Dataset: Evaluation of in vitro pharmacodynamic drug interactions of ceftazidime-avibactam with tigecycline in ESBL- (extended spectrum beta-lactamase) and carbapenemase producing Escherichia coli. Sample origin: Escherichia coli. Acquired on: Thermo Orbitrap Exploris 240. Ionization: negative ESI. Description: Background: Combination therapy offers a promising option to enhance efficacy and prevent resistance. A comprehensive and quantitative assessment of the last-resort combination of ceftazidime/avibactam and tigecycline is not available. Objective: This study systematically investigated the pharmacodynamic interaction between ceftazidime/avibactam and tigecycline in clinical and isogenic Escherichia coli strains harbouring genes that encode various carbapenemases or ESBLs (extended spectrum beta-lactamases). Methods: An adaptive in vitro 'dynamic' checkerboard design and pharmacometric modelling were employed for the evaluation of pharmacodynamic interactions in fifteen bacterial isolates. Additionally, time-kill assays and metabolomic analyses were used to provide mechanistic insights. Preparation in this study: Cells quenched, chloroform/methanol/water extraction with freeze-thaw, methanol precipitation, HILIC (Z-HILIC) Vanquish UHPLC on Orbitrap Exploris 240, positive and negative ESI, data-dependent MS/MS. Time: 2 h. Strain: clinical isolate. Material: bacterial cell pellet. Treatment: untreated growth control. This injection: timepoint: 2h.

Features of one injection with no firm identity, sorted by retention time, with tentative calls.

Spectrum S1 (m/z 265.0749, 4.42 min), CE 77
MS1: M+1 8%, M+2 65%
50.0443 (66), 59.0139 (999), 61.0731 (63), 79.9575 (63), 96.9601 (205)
Likely formula C10H18O6S ([M-H]-, ion C10H17O6S-). A better scan would help confirm this. (p = 0.79).
Peaks:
- 59.0139: C2H3O2-
- 96.9601: HO4S-

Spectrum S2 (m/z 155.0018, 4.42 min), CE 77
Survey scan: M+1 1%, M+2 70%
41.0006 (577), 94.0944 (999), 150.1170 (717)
Ion formula probably C3H7O5S-. A better scan would help confirm this. Some main peaks are unassigned, so the spectrum may be mixed.

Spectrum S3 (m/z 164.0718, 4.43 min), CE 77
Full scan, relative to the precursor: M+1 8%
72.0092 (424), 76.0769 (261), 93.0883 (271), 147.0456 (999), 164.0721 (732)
[M-H]- of C9H11NO2, probably Phenylalanine, NC(Cc1ccccc1)C(=O)O. Class: Carboxylic acids and derivatives. (p = 0.81).
Peaks:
- 72.0092: C2H2NO2- (C7H8 lost)
- 147.0456: C9H7O2- (NH3 lost)
- 164.0721: precursor
Chance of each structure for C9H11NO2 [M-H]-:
- Phenylalanine, NC(Cc1ccccc1)C(=O)O, p=0.81
- none of these, p=0.19

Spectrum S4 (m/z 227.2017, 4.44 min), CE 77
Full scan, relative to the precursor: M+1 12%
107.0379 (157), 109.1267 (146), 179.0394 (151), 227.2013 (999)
Composition C14H27O2-; not identified further.

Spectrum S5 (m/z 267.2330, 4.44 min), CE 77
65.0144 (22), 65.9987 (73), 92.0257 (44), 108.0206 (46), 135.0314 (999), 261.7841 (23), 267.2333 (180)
Ion formula probably C17H31O2-. Some main peaks are unassigned, so the spectrum may be mixed. The spectrum may be mixed.

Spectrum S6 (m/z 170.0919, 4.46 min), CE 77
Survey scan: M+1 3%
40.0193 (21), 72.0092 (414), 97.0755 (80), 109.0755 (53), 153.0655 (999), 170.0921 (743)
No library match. No confident formula. Neutral losses: NH3 to 153.0655.

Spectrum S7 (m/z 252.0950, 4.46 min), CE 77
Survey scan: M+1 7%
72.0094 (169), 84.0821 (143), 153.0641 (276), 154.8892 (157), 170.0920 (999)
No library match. No confident formula.

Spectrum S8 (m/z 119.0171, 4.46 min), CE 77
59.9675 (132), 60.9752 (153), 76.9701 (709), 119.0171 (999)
Ion formula probably C4H7O2S-. Class: Sulfonyls. (p = 0.51).
Peaks:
- 60.9752: CHOS- (C3H6O lost)
- 76.9701: CHO2S- (C3H6 lost)
- 119.0171: precursor

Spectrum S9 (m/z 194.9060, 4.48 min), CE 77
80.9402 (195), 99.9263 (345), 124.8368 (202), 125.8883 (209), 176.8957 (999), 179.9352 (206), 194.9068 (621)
Reads as inorganic or metal-containing ion. (p = 0.65)

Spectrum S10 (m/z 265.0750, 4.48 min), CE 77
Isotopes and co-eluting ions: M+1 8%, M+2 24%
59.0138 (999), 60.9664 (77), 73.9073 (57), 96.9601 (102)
Ion formula probably C10H17O6S-. (p = 0.80).
Peaks:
- 59.0138: C2H3O2-
- 96.9601: HO4S-

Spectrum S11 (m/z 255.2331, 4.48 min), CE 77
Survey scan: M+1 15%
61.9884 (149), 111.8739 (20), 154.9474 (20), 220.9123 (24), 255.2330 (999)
Composition C16H31O2-; not identified further.

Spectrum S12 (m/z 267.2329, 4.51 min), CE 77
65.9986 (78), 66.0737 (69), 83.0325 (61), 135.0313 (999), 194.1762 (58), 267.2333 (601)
Ion formula probably C17H31O2-. Some main peaks are unassigned, so the spectrum may be mixed. The spectrum may be mixed.

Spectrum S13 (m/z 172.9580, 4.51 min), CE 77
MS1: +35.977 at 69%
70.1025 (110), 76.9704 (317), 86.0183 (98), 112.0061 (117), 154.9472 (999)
Reads as inorganic or metal-containing ion. (p = 0.65)

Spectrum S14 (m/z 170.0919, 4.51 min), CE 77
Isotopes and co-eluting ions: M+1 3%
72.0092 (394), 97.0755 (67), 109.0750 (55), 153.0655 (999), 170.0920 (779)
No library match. No confident formula. Neutral losses: NH3 to 153.0655.

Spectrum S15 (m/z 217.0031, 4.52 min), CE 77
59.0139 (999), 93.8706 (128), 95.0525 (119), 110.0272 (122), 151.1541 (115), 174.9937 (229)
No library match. Ranked ion formulas (unconfirmed): C4H11O6P2- (52% of fragment height). Neutral losses: C2H2O to 174.9937.
